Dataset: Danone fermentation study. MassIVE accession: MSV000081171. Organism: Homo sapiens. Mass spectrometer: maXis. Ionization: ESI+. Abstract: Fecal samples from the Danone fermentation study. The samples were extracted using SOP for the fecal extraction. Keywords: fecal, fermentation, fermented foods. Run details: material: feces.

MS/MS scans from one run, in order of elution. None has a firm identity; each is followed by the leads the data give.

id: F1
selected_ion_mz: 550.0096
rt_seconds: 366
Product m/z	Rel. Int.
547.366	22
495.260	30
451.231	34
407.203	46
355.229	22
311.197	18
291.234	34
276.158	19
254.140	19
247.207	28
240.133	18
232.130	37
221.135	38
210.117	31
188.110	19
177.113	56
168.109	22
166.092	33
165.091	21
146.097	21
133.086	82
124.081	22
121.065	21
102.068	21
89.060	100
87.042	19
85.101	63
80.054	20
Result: Low-mass fragments fit 146.097 C10H12N+, 121.065 C8H9O+, 89.060 C4H9O2+, 85.101 C6H13+. Commonly read as 89.060 (polyethylene glycol unit), though other structures fit.

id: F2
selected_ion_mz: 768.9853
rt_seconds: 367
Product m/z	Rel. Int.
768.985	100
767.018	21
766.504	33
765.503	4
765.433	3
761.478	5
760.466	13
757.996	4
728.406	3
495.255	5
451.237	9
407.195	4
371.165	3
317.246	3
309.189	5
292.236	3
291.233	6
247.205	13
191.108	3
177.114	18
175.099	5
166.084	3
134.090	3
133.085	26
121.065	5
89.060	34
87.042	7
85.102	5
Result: Low-mass fragments fit 89.060 C4H9O2+, 85.102 C6H13+. Commonly read as 89.060 (polyethylene glycol unit), though other structures fit.

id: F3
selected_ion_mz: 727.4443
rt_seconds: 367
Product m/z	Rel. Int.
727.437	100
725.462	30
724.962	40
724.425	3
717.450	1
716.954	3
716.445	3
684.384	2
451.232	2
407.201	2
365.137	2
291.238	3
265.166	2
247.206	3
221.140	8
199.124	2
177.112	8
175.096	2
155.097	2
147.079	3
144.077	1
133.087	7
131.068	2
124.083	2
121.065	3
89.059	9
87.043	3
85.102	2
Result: Low-mass fragments fit 133.087 C6H13O3+, 89.059 C4H9O2+. Commonly read as 133.087 (polyethylene glycol unit), 89.059 (polyethylene glycol unit), though other structures fit.

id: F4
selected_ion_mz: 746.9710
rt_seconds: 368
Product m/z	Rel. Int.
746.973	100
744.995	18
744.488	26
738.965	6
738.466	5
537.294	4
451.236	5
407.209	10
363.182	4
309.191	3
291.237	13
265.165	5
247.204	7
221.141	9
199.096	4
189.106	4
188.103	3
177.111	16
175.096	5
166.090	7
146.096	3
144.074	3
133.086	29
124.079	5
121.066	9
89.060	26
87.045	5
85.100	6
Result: Low-mass fragments fit 146.096 C10H12N+, 133.086 C6H13O3+, 89.060 C4H9O2+, 87.045 C4H7O2+. Commonly read as 133.086 (polyethylene glycol unit), 89.060 (polyethylene glycol unit), though other structures fit.

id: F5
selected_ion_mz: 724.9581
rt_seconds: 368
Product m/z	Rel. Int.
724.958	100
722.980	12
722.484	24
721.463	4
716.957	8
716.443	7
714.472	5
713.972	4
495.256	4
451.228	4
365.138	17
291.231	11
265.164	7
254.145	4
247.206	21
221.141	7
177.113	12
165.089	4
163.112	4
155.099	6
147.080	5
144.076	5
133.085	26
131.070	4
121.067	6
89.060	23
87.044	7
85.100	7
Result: Low-mass fragments fit 144.076 C5H10N3O2+, 89.060 C4H9O2+, 87.044 C4H7O2+. Commonly read as 89.060 (polyethylene glycol unit), though other structures fit.

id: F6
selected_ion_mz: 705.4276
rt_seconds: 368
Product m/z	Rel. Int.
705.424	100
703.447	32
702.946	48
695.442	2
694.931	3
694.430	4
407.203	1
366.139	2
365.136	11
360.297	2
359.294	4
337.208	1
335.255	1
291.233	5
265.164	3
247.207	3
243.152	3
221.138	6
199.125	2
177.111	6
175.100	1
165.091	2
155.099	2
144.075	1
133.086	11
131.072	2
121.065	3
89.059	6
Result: Low-mass fragments fit 133.086 C6H13O3+, 121.065 C8H9O+, 89.059 C4H9O2+. Commonly read as 133.086 (polyethylene glycol unit), though other structures fit.

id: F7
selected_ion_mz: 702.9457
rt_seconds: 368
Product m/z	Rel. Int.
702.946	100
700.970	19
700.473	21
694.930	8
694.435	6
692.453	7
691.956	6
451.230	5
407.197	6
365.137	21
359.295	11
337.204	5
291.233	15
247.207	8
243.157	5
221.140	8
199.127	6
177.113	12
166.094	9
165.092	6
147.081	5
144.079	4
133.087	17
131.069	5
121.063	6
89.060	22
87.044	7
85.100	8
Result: Low-mass fragments fit 133.087 C6H13O3+, 89.060 C4H9O2+, 87.044 C4H7O2+, 85.100 C6H13+. Commonly read as 133.087 (polyethylene glycol unit), 89.060 (polyethylene glycol unit), though other structures fit.

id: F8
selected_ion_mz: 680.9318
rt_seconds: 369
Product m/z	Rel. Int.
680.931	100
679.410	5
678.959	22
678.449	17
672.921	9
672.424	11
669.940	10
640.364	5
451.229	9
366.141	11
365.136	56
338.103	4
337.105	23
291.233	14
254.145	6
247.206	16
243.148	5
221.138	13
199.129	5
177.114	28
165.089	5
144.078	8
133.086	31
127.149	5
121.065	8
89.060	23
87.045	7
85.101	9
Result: Low-mass fragments fit 127.149 C9H19+, 89.060 C4H9O2+, 85.101 C6H13+. Commonly read as 89.060 (polyethylene glycol unit), though other structures fit.

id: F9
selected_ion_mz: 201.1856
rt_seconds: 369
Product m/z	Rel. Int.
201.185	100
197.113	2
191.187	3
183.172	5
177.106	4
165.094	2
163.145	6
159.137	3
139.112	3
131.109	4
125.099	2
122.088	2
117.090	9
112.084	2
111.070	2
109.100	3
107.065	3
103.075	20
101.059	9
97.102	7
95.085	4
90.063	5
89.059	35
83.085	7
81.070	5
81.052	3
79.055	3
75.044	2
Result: Tentatively Dodecanoic acid, CCCCCCCCCCCC(=O)O or a related isomer (C12H24O2, [M+H]+). Likely class: Fatty Acyls. This scan alone may not settle the call.
Assigned peaks: m/z 201.185 precursor; m/z 139.112 C9H15O+; m/z 109.100 C8H13+; m/z 103.075 C5H11O2+; m/z 101.059 C5H9O2+; m/z 95.085 C7H11+; m/z 83.085 C6H11+; m/z 81.070 C6H9+; m/z 79.055 C6H7+; m/z 75.044 C3H7O2+
Ranked candidates for C12H24O2 [M+H]+: Dodecanoic acid, CCCCCCCCCCCC(=O)O (51%); Methyl undecanoate, CCCCCCCCCCC(=O)OC (3%); other (46%)

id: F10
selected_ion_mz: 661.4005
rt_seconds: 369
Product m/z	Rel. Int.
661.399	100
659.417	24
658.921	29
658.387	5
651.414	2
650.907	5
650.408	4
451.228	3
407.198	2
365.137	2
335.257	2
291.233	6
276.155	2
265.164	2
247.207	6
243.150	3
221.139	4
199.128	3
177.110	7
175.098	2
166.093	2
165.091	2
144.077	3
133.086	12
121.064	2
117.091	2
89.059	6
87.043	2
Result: Tentative composition C30H61O15+.

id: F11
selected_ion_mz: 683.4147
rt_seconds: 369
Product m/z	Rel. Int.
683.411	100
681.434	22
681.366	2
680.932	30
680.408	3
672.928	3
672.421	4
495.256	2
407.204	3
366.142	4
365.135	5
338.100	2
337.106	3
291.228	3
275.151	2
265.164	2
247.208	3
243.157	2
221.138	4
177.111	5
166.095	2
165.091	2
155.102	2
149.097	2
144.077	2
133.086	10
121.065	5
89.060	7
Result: Low-mass fragments fit 144.077 C5H10N3O2+, 133.086 C6H13O3+, 89.060 C4H9O2+. Commonly read as 133.086 (polyethylene glycol unit), 89.060 (polyethylene glycol unit), though other structures fit.

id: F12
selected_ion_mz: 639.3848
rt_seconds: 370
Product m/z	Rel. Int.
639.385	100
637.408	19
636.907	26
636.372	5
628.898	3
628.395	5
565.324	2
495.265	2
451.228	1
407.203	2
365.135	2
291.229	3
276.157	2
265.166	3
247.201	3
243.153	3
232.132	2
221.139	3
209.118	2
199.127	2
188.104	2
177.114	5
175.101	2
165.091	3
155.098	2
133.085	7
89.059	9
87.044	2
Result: Low-mass fragments fit 89.059 C4H9O2+, 87.044 C4H7O2+. Commonly read as 89.059 (polyethylene glycol unit), though other structures fit.

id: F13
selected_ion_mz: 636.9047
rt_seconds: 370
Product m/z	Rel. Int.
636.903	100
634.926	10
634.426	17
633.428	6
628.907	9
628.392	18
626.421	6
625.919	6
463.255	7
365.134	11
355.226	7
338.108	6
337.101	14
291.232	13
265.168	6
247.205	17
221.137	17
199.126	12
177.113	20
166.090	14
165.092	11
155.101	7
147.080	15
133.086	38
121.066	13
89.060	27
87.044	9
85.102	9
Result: Low-mass fragments fit 133.086 C6H13O3+, 89.060 C4H9O2+, 87.044 C4H7O2+, 85.102 C6H13+. Commonly read as 133.086 (polyethylene glycol unit), 89.060 (polyethylene glycol unit), though other structures fit.

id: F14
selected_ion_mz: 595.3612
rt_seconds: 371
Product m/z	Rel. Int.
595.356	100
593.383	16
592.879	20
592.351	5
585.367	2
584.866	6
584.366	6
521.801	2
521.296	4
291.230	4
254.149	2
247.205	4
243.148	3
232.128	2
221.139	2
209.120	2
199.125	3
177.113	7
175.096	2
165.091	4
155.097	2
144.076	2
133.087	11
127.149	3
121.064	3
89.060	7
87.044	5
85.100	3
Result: Low-mass fragments fit 144.076 C5H10N3O2+, 133.087 C6H13O3+, 127.149 C9H19+, 89.060 C4H9O2+, 87.044 C4H7O2+. Commonly read as 133.087 (polyethylene glycol unit), 89.060 (polyethylene glycol unit), though other structures fit.

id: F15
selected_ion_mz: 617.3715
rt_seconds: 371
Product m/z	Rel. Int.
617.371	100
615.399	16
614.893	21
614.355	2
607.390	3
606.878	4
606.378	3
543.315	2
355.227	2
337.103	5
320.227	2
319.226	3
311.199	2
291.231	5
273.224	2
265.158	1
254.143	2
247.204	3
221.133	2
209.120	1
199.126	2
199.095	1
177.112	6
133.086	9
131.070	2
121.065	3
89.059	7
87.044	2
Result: Low-mass fragments fit 133.086 C6H13O3+, 89.059 C4H9O2+, 87.044 C4H7O2+. Commonly read as 133.086 (polyethylene glycol unit), 89.059 (polyethylene glycol unit), though other structures fit.

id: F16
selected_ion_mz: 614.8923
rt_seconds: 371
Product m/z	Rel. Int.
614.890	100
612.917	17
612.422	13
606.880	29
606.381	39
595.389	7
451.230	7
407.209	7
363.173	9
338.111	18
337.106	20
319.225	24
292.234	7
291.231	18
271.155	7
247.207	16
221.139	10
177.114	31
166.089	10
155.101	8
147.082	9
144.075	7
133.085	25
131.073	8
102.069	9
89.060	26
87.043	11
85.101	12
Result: Low-mass fragments fit 89.060 C4H9O2+, 87.043 C4H7O2+, 85.101 C6H13+. Commonly read as 89.060 (polyethylene glycol unit), though other structures fit.

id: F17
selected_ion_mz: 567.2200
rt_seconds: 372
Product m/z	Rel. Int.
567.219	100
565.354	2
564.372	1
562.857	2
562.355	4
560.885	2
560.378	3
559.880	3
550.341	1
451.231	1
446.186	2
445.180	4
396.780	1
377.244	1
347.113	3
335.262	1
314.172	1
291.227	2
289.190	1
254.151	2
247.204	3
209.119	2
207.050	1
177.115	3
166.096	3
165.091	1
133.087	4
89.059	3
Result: Tentative composition C29H36NaO10+. This scan alone may not settle the call.

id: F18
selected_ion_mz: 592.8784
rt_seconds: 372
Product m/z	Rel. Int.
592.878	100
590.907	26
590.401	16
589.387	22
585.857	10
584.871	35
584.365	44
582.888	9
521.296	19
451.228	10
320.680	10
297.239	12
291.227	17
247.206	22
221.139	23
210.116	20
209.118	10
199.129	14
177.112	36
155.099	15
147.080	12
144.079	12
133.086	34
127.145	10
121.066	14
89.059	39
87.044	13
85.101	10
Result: Low-mass fragments fit 133.086 C6H13O3+, 121.066 C8H9O+, 89.059 C4H9O2+, 87.044 C4H7O2+, 85.101 C6H13+. Commonly read as 133.086 (polyethylene glycol unit), 89.059 (polyethylene glycol unit), though other structures fit.

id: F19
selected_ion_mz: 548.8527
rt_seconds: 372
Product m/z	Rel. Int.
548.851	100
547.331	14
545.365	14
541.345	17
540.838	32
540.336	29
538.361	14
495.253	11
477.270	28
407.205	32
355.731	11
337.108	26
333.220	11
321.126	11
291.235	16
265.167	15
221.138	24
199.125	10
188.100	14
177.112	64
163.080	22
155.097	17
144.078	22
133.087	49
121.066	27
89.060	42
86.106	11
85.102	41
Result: Low-mass fragments fit 133.087 C6H13O3+, 121.066 C8H9O+, 89.060 C4H9O2+, 85.102 C6H13+. Commonly read as 133.087 (polyethylene glycol unit), 89.060 (polyethylene glycol unit), though other structures fit.
